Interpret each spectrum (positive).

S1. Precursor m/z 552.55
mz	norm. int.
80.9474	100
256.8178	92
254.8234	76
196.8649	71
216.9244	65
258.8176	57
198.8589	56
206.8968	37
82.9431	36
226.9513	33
Likely inorganic or metal-containing ion. RT 105 s.

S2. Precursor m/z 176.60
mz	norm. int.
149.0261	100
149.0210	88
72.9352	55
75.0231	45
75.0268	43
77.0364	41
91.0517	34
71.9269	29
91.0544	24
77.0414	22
Unassigned. RT 107 s.

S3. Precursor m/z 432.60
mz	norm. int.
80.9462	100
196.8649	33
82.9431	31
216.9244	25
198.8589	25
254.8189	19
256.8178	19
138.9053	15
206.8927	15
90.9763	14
Likely inorganic or metal-containing ion. RT 105 s.

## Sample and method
Species named by the depositors: Water
Sample: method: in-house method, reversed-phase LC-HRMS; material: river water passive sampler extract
Keywords: Network
